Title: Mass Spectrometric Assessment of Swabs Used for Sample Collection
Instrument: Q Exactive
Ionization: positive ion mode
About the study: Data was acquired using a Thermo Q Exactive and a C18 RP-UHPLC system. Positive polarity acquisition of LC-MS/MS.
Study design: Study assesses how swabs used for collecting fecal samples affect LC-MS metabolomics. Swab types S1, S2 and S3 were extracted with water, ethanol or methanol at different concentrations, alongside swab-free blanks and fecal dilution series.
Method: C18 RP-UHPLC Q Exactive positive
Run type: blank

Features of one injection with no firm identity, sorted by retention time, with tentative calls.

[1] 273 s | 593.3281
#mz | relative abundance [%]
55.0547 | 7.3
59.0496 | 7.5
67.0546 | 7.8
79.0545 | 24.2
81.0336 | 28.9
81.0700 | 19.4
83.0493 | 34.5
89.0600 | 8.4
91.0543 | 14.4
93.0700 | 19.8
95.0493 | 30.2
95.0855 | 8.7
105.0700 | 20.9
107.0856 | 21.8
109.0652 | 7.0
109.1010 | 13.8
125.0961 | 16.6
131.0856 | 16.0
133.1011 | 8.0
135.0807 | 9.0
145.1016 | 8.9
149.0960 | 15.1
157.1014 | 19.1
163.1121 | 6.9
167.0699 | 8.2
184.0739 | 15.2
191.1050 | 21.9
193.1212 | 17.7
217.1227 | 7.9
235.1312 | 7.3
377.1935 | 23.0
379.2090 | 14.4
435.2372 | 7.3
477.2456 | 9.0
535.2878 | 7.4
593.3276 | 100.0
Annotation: Small ions: 163.1121 C11H15O+, 157.1014 C12H13+, 149.0960 C10H13O+, 145.1016 C11H13+, 135.0807 C9H11O+, 131.0856 C10H11+, 109.1010 C8H13+, 109.0652 C7H9O+, 107.0856 C8H11+, 105.0700 C8H9+, 95.0855 C7H11+, 95.0493 C6H7O+, 93.0700 C7H9+, 91.0543 C7H7+, 89.0600 C4H9O2+, 83.0493 C5H7O+, 81.0700 C6H9+, 81.0336 C5H5O+, 79.0545 C6H7+, 67.0546 C5H7+, 59.0496 C3H7O+, 55.0547 C4H7+. Possible markers: 91.0543 (benzyl or tropylium), 89.0600 (polyethylene glycol unit).

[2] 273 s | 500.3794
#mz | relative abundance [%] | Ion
57.0340 | 7.0 | C3H5O+
59.0497 | 100.0 | C3H7O+
93.0701 | 2.1 | 
95.0855 | 2.6 | 
99.0801 | 2.7 | 
107.0856 | 2.2 | 
115.0756 | 2.8 | 
117.0911 | 34.0 | C6H13O2+
125.0966 | 2.2 | 
175.1331 | 11.4 | C9H19O3+
233.1741 | 3.1 | 
447.3452 | 2.8 | 
Annotation: [M+NH4]+ of C24H50O9; best candidate, uncertain: PPG (8), CC(O)COC(C)COC(C)COC(C)COC(C)COC(C)COC(C)COC(C)CO.
Possible structures for C24H50O9 [M+NH4]+ (probability): PPG (8), CC(O)COC(C)COC(C)COC(C)COC(C)COC(C)COC(C)COC(C)CO, p=0.58; CC(O)COC(C)COC(C)COC(C)COCC(C)OCC(C)OCC(C)OCC(C)O, p=0.08; something else, p=0.34

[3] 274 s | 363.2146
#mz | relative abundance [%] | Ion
71.0495 | 3.2 | C4H7O+
81.0700 | 3.2 | C6H9+
85.0650 | 3.0 | C5H9O+
93.0699 | 4.4 | C7H9+
95.0490 | 2.5 | C6H7O+
95.0857 | 4.2 | C7H11+
99.0441 | 2.7 | C5H7O2+
99.0806 | 2.0 | C6H11O+
105.0698 | 2.3 | C8H9+
107.0856 | 5.9 | C8H11+
109.0648 | 4.6 | C7H9O+
109.1013 | 2.4 | C8H13+
111.0806 | 3.3 | C7H11O+
119.0857 | 2.2 | C9H11+
121.0646 | 2.2 | C8H9O+
121.1009 | 3.0 | 
123.0805 | 4.0 | 
125.0596 | 2.8 | C7H9O2+
125.0958 | 3.1 | 
127.1117 | 4.1 | C8H15O+
133.1014 | 2.2 | 
135.0805 | 2.2 | C9H11O+
135.1168 | 2.1 | C10H15+
137.0958 | 2.7 | C9H13O+
145.1014 | 2.2 | C11H13+
147.1171 | 3.1 | C11H15+
149.0959 | 3.5 | C10H13O+
149.1329 | 2.1 | C11H17+
155.1062 | 2.5 | C9H15O2+
159.1169 | 2.3 | C12H15+
163.1118 | 3.7 | C11H15O+
175.1121 | 2.6 | C12H15O+
193.1226 | 2.9 | C12H17O2+
209.1171 | 5.5 | C12H17O3+
345.2052 | 2.2 | C21H29O4+
363.2153 | 100.0 | precursor
Annotation: Best ion formula, uncertain: C21H31O5+.

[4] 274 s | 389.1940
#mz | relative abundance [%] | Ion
71.0497 | 3.5 | C4H7O+
81.0702 | 5.3 | C6H9+
83.0494 | 4.6 | C5H7O+
93.0699 | 7.8 | C7H9+
95.0493 | 4.9 | C6H7O+
95.0856 | 6.4 | C7H11+
99.0805 | 3.3 | C6H11O+
107.0855 | 6.7 | C8H11+
109.0649 | 6.4 | C7H9O+
119.0860 | 3.4 | C9H11+
121.0650 | 3.3 | C8H9O+
121.1014 | 3.3 | 
123.0419 | 5.7 | C5H8NaO2+
123.0807 | 3.8 | 
125.0963 | 4.5 | 
127.1120 | 3.7 | C8H15O+
133.0624 | 11.5 | C7H10NaO+
133.1013 | 3.8 | 
135.0805 | 5.4 | C9H11O+
137.0964 | 3.7 | C9H13O+
145.1014 | 3.9 | C11H13+
147.0785 | 6.1 | C8H12NaO+
147.1169 | 3.0 | C11H15+
149.0602 | 5.3 | C9H9O2+
149.0962 | 6.5 | C10H13O+
151.0752 | 3.6 | C9H11O2+
151.1122 | 3.0 | C10H15O+
161.0963 | 5.5 | C11H13O+
163.0732 | 6.5 | C8H12NaO2+
163.1125 | 4.1 | C11H15O+
175.0733 | 19.6 | C9H12NaO2+
189.0892 | 3.0 | C10H14NaO2+
190.0965 | 9.0 | 
191.1068 | 4.4 | C12H15O2+
233.1149 | 7.8 | C12H18NaO3+
389.1939 | 100.0 | precursor
Annotation: Best ion formula, uncertain: C20H30NaO6+.

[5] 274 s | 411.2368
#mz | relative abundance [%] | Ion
55.0548 | 15.7 | C4H7+
67.0545 | 13.7 | C5H7+
71.0494 | 13.6 | C4H7O+
79.0544 | 21.4 | C6H7+
81.0701 | 30.7 | C6H9+
83.0492 | 10.2 | C5H7O+
83.0858 | 16.3 | C6H11+
85.0649 | 10.2 | C5H9O+
93.0700 | 33.7 | C7H9+
95.0493 | 12.5 | C6H7O+
95.0855 | 25.6 | C7H11+
97.0648 | 11.2 | C6H9O+
97.1013 | 26.6 | C7H13+
99.0444 | 15.1 | C5H7O2+
105.0698 | 12.1 | C8H9+
107.0855 | 31.1 | C8H11+
109.0649 | 13.5 | C7H9O+
109.1013 | 16.4 | C8H13+
111.0805 | 14.1 | C7H11O+
119.0855 | 16.3 | C9H11+
121.1012 | 34.0 | 
123.0803 | 14.7 | 
125.0962 | 29.1 | 
127.1116 | 11.0 | C8H15O+
131.0856 | 21.4 | C10H11+
133.1013 | 10.1 | 
135.0804 | 11.8 | C9H11O+
135.1166 | 18.6 | C10H15+
145.1013 | 17.2 | C11H13+
149.0963 | 73.4 | C10H13O+
153.0911 | 11.4 | C9H13O2+
163.1118 | 14.9 | C11H15O+
167.1066 | 16.0 | C10H15O2+
213.1121 | 67.3 | C11H17O4+
227.1279 | 13.1 | C12H19O4+
411.2367 | 100.0 | precursor
Annotation: Best ion formula, uncertain: C22H35O7+. Another ion of the same compound would help confirm this.

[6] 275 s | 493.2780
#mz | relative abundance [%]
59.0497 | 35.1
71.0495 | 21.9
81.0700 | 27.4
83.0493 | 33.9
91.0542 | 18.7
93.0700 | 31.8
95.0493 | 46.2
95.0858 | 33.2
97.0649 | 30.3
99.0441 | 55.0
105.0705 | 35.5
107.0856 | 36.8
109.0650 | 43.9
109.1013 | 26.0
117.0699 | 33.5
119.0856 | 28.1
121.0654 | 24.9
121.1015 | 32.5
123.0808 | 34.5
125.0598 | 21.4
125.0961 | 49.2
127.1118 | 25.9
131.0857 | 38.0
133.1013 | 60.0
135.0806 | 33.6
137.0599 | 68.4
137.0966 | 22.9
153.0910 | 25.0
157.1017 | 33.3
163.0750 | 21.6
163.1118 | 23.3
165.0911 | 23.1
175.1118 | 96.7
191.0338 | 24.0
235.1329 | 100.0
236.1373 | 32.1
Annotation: Small ions: 163.1118 C11H15O+, 157.1017 C12H13+, 137.0966 C9H13O+, 135.0806 C9H11O+, 131.0857 C10H11+, 127.1118 C8H15O+, 125.0598 C7H9O2+, 121.0654 C8H9O+, 119.0856 C9H11+, 117.0699 C9H9+, 109.1013 C8H13+, 109.0650 C7H9O+, 107.0856 C8H11+, 105.0705 C8H9+, 99.0441 C5H7O2+, 97.0649 C6H9O+, 95.0858 C7H11+, 95.0493 C6H7O+, 93.0700 C7H9+, 91.0542 C7H7+, 83.0493 C5H7O+, 81.0700 C6H9+, 71.0495 C4H7O+, 59.0497 C3H7O+. Possible markers: 91.0542 (benzyl or tropylium). Tentative formulas, best first: C27H41O8+ (score 0.46, explains 96%). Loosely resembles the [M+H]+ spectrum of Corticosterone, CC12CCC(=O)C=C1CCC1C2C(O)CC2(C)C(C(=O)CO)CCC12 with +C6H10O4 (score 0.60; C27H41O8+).

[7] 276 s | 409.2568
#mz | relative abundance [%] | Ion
69.0338 | 8.5 | C4H5O+
71.0495 | 27.2 | C4H7O+
81.0700 | 15.0 | C6H9+
83.0494 | 9.0 | C5H7O+
85.0649 | 10.0 | C5H9O+
93.0699 | 15.8 | C7H9+
95.0493 | 12.4 | C6H7O+
95.0856 | 18.2 | C7H11+
97.0650 | 9.6 | C6H9O+
99.0441 | 19.7 | C5H7O2+
99.0806 | 8.5 | C6H11O+
101.0598 | 27.0 | C5H9O2+
105.0701 | 9.0 | C8H9+
107.0858 | 20.6 | C8H11+
109.0649 | 17.1 | C7H9O+
109.1013 | 10.7 | C8H13+
119.0859 | 8.8 | C9H11+
121.1013 | 9.6 | 
123.0804 | 20.9 | 
125.0963 | 27.6 | 
127.1121 | 17.2 | C8H15O+
133.1013 | 12.8 | 
135.0804 | 11.5 | C9H11O+
137.0961 | 10.0 | C9H13O+
141.0911 | 9.3 | C8H13O2+
145.1013 | 9.5 | C11H13+
149.0963 | 11.0 | C10H13O+
151.0752 | 8.0 | C9H11O2+
153.0913 | 10.3 | C9H13O2+
155.1067 | 13.1 | C9H15O2+
161.0966 | 8.3 | C11H13O+
163.1120 | 9.9 | C11H15O+
293.1715 | 20.7 | 
335.2181 | 24.1 | 
391.2493 | 12.7 | C23H35O5+
409.2577 | 100.0 | precursor
Annotation: Best ion formula, uncertain: C23H37O6+. Another ion of the same compound would help confirm this.

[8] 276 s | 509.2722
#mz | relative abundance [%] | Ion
59.0497 | 36.2 | C3H7O+
71.0494 | 68.0 | C4H7O+
81.0702 | 51.6 | C6H9+
83.0493 | 37.4 | C5H7O+
91.0544 | 39.8 | C7H7+
93.0700 | 73.5 | C7H9+
95.0491 | 40.5 | C6H7O+
95.0856 | 56.7 | C7H11+
97.0650 | 41.5 | C6H9O+
99.0439 | 67.3 | C5H7O2+
105.0700 | 56.3 | C8H9+
107.0855 | 79.7 | C8H11+
109.0650 | 44.3 | C7H9O+
109.1014 | 51.0 | C8H13+
111.0806 | 47.8 | C7H11O+
119.0858 | 38.1 | C9H11+
121.1011 | 38.9 | 
123.0803 | 59.2 | 
125.0964 | 100.0 | 
127.1116 | 62.4 | C8H15O+
133.1016 | 22.9 | 
135.0803 | 22.6 | C9H11O+
137.0963 | 21.9 | C9H13O+
145.1016 | 23.0 | C11H13+
147.1166 | 32.4 | C11H15+
149.0961 | 22.1 | C10H13O+
151.1121 | 38.8 | C10H15O+
155.1065 | 40.1 | C9H15O2+
163.1122 | 62.6 | C11H15O+
165.0906 | 48.8 | C10H13O2+
165.1277 | 23.2 | C11H17O+
181.1229 | 21.1 | C11H17O2+
227.1282 | 41.5 | C12H19O4+
251.1267 | 21.7 | 
293.1359 | 34.3 | 
435.2750 | 20.9 | 
Annotation: Best ion formula, uncertain: C22H41N2O11+. Another ion of the same compound would help confirm this.

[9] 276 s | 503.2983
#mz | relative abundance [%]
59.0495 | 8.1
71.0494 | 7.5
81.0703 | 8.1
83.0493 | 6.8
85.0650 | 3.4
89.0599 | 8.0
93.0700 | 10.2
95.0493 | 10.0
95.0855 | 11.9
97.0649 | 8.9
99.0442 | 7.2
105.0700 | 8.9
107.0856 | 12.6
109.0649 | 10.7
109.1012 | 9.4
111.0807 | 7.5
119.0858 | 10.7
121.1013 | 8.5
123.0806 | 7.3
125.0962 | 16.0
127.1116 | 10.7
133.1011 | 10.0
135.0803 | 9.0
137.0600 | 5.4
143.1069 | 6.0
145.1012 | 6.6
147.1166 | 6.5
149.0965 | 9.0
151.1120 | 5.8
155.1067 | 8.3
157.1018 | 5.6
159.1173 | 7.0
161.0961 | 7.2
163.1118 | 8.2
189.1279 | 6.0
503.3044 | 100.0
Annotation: Small ions: 163.1118 C11H15O+, 159.1173 C12H15+, 157.1018 C12H13+, 155.1067 C9H15O2+, 151.1120 C10H15O+, 149.0965 C10H13O+, 147.1166 C11H15+, 145.1012 C11H13+, 143.1069 C8H15O2+, 137.0600 C8H9O2+, 135.0803 C9H11O+, 127.1116 C8H15O+, 119.0858 C9H11+, 111.0807 C7H11O+, 109.1012 C8H13+, 109.0649 C7H9O+, 107.0856 C8H11+, 105.0700 C8H9+, 99.0442 C5H7O2+, 97.0649 C6H9O+, 95.0855 C7H11+, 95.0493 C6H7O+, 93.0700 C7H9+, 89.0599 C4H9O2+, 85.0650 C5H9O+, 83.0493 C5H7O+, 81.0703 C6H9+, 71.0494 C4H7O+, 59.0495 C3H7O+. Possible markers: 89.0599 (polyethylene glycol unit). Tentative formulas, best first: C29H43O7+ (score 0.30, explains 100%). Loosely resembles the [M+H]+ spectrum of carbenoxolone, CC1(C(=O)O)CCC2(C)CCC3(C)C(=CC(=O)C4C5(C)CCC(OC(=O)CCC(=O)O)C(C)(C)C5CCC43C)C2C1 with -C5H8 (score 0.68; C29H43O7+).

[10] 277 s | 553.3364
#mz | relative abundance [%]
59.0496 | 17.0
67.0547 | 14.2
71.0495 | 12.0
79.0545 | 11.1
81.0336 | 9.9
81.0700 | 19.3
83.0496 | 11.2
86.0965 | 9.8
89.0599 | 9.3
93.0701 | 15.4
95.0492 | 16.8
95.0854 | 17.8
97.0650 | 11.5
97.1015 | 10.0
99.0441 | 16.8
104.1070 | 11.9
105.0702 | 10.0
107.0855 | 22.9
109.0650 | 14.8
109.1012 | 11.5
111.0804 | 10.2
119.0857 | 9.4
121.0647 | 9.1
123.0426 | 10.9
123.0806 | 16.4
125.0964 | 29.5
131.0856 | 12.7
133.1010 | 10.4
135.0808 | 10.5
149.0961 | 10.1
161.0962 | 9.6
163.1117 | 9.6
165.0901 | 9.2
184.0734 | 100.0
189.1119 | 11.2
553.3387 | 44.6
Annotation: Small ions: 163.1117 C11H15O+, 149.0961 C10H13O+, 135.0808 C9H11O+, 131.0856 C10H11+, 121.0647 C8H9O+, 119.0857 C9H11+, 111.0804 C7H11O+, 109.1012 C8H13+, 109.0650 C7H9O+, 107.0855 C8H11+, 105.0702 C8H9+, 104.1070 C5H14NO+, 99.0441 C5H7O2+, 97.1015 C7H13+, 97.0650 C6H9O+, 95.0854 C7H11+, 95.0492 C6H7O+, 93.0701 C7H9+, 89.0599 C4H9O2+, 86.0965 C5H12N+, 83.0496 C5H7O+, 81.0700 C6H9+, 81.0336 C5H5O+, 79.0545 C6H7+, 71.0495 C4H7O+, 67.0547 C5H7+, 59.0496 C3H7O+.

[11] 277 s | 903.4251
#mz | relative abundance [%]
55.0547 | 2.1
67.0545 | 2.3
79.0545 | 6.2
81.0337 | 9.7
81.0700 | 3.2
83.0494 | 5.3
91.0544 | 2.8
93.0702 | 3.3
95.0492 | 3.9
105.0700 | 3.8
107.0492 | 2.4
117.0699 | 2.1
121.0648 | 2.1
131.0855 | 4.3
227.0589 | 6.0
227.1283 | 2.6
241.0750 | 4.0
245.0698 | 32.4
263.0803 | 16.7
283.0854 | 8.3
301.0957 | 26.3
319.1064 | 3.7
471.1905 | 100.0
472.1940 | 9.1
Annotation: Small ions: 83.0494 C5H7O+, 81.0337 C5H5O+, 79.0545 C6H7+.

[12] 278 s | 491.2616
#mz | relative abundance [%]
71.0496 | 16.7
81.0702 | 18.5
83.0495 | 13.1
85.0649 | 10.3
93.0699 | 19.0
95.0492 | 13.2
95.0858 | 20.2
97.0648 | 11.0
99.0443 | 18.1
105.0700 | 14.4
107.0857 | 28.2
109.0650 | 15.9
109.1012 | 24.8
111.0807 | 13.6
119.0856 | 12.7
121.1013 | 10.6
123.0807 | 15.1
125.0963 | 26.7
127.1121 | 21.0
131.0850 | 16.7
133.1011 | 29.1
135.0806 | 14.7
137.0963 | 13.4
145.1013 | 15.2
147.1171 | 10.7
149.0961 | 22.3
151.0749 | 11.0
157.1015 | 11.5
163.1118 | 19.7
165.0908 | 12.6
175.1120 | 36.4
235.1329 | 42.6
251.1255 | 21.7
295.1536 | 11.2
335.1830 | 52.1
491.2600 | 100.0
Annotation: Small ions: 163.1118 C11H15O+, 157.1015 C12H13+, 149.0961 C10H13O+, 147.1171 C11H15+, 145.1013 C11H13+, 137.0963 C9H13O+, 135.0806 C9H11O+, 131.0850 C10H11+, 127.1121 C8H15O+, 119.0856 C9H11+, 111.0807 C7H11O+, 109.1012 C8H13+, 109.0650 C7H9O+, 107.0857 C8H11+, 105.0700 C8H9+, 99.0443 C5H7O2+, 97.0648 C6H9O+, 95.0858 C7H11+, 95.0492 C6H7O+, 93.0699 C7H9+, 85.0649 C5H9O+, 83.0495 C5H7O+, 81.0702 C6H9+, 71.0496 C4H7O+. Tentative formulas, best first: C25H40NaO8+ (score 0.22, explains 100%).

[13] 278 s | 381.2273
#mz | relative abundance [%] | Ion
69.0340 | 12.7 | C4H5O+
71.0495 | 24.1 | C4H7O+
79.0546 | 13.9 | C6H7+
81.0701 | 31.3 | C6H9+
85.0649 | 14.0 | C5H9O+
93.0699 | 20.8 | C7H9+
95.0491 | 13.4 | C6H7O+
95.0856 | 25.7 | C7H11+
97.0649 | 18.7 | C6H9O+
99.0442 | 28.4 | C5H7O2+
99.0806 | 14.2 | C6H11O+
105.0700 | 18.1 | C8H9+
107.0857 | 34.0 | C8H11+
109.0647 | 19.4 | C7H9O+
109.1014 | 29.5 | C8H13+
111.0804 | 19.4 | C7H11O+
119.0855 | 16.0 | C9H11+
121.1015 | 15.4 | 
123.0807 | 25.4 | 
125.0599 | 14.6 | C7H9O2+
125.0961 | 22.2 | 
127.1118 | 36.1 | C8H15O+
133.1015 | 17.6 | 
135.0806 | 16.6 | C9H11O+
145.1015 | 14.0 | C11H13+
147.1175 | 18.8 | C11H15+
149.0960 | 20.3 | C10H13O+
151.1116 | 22.0 | C10H15O+
155.1071 | 20.9 | C9H15O2+
163.1120 | 13.0 | C11H15O+
175.1122 | 16.3 | C12H15O+
183.1387 | 13.4 | C11H19O2+
193.1227 | 17.8 | C12H17O2+
205.1226 | 12.4 | C13H17O2+
209.1168 | 22.1 | C12H17O3+
381.2264 | 100.0 | precursor
Annotation: Best ion formula, uncertain: C21H33O6+.

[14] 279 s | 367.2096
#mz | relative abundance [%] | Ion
55.0548 | 5.9 | C4H7+
67.0545 | 8.9 | C5H7+
71.0494 | 6.8 | C4H7O+
79.0545 | 5.4 | C6H7+
81.0700 | 8.2 | C6H9+
83.0857 | 6.7 | C6H11+
93.0701 | 7.9 | C7H9+
95.0493 | 6.4 | C6H7O+
95.0854 | 10.5 | C7H11+
97.0651 | 6.4 | C6H9O+
99.0441 | 25.1 | C5H7O2+
107.0854 | 10.8 | C8H11+
109.0649 | 9.9 | C7H9O+
109.1010 | 6.6 | C8H13+
111.0804 | 6.0 | C7H11O+
119.0858 | 6.0 | C9H11+
121.1010 | 5.3 | 
123.0804 | 8.2 | 
125.0959 | 7.6 | 
133.1010 | 7.0 | 
137.0962 | 6.4 | C9H13O+
139.0756 | 6.1 | C8H11O2+
139.1118 | 6.5 | C9H15O+
149.0967 | 6.2 | C10H13O+
163.1115 | 6.8 | C11H15O+
167.1068 | 5.3 | C10H15O2+
193.1226 | 5.0 | C12H17O2+
195.1008 | 7.3 | C11H15O3+
205.1225 | 16.1 | C13H17O2+
207.1503 | 7.5 | 
223.1327 | 13.7 | C13H19O3+
267.0902 | 17.2 | 
275.2000 | 7.9 | C18H27O2+
285.1007 | 18.4 | 
349.2009 | 7.6 | C20H29O5+
367.2096 | 100.0 | precursor
Annotation: Best ion formula, uncertain: C20H31O6+. A better scan would help confirm this.

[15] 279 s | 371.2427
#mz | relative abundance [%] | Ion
55.0547 | 34.0 | C4H7+
57.0703 | 8.1 | C4H9+
67.0546 | 69.5 | C5H7+
69.0338 | 10.4 | C4H5O+
69.0702 | 13.7 | C5H9+
71.0494 | 8.1 | C4H7O+
71.0859 | 14.9 | C5H11+
79.0545 | 20.4 | C6H7+
81.0700 | 32.5 | C6H9+
83.0856 | 31.9 | C6H11+
89.0598 | 9.5 | C4H9O2+
91.0542 | 9.7 | C7H7+
93.0699 | 17.6 | C7H9+
95.0855 | 29.7 | C7H11+
97.1012 | 60.7 | C7H13+
99.0805 | 11.4 | C6H11O+
107.0855 | 35.3 | C8H11+
109.0648 | 9.1 | C7H9O+
109.1012 | 100.0 | C8H13+
111.0805 | 11.4 | C7H11O+
119.0857 | 17.7 | C9H11+
123.0442 | 14.5 | C7H7O2+
123.0803 | 10.1 | 
125.0962 | 56.1 | 
135.0806 | 8.5 | C9H11O+
137.0961 | 11.2 | C9H13O+
147.0442 | 15.5 | C9H7O2+
149.0599 | 8.9 | C9H9O2+
155.1065 | 14.8 | C9H15O2+
165.0543 | 9.5 | C9H9O3+
167.1068 | 8.3 | C10H15O2+
173.1174 | 21.2 | C9H17O3+
199.1327 | 9.8 | C11H19O3+
219.1025 | 17.9 | 
279.1960 | 8.5 | C17H27O3+
371.2435 | 33.2 | precursor
Annotation: Likely formula C20H34O6 ([M+H]+, ion C20H35O6+).

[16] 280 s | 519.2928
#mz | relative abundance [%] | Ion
59.0496 | 5.8 | C3H7O+
69.0339 | 4.9 | C4H5O+
71.0495 | 5.0 | C4H7O+
79.0545 | 7.0 | C6H7+
81.0701 | 10.4 | C6H9+
83.0493 | 7.3 | C5H7O+
85.0649 | 4.7 | C5H9O+
93.0700 | 7.1 | C7H9+
95.0492 | 8.4 | C6H7O+
95.0855 | 8.0 | C7H11+
97.0648 | 6.4 | C6H9O+
99.0442 | 6.8 | C5H7O2+
99.0806 | 4.3 | C6H11O+
105.0700 | 7.7 | C8H9+
107.0855 | 12.1 | C8H11+
109.0648 | 7.7 | C7H9O+
109.1012 | 6.6 | C8H13+
119.0856 | 5.6 | C9H11+
121.0649 | 6.6 | C8H9O+
121.1010 | 6.1 | 
123.0806 | 7.4 | 
125.0596 | 4.7 | C7H9O2+
125.0963 | 13.0 | 
127.1120 | 8.1 | C8H15O+
133.1010 | 7.1 | 
135.0804 | 5.0 | C9H11O+
137.0962 | 6.6 | C9H13O+
145.1012 | 7.9 | C11H13+
147.1171 | 4.7 | C11H15+
149.0961 | 6.5 | C10H13O+
155.1068 | 4.4 | C9H15O2+
161.0961 | 5.8 | C11H13O+
163.1119 | 5.4 | C11H15O+
363.2153 | 10.9 | 
403.2115 | 7.9 | 
519.2959 | 100.0 | precursor
Annotation: Likely formula C27H44O8 ([M+Na]+, ion C27H44NaO8+). A better scan would help confirm this.
Possible structures for C27H44O8 [M+Na]+ (probability): muristerone a, CC(C)CCC(O)C(C)(O)C1CCC2(O)C3=CC(=O)C4(O)CC(O)C(O)CC4(C)C3C(O)CC12C, p=0.05; CC(C)(O)CCC(O)C(C)(O)C1CCC2(O)C3=CC(=O)C4(O)CC(O)C(O)CC4(C)C3CCC12C, p=0.05; Turkesterone, CC(C)(O)CCC(O)C(C)(O)C1CCC2(O)C3=CC(=O)C4CC(O)C(O)CC4(C)C3C(O)CC12C, p=0.04; something else, p=0.86
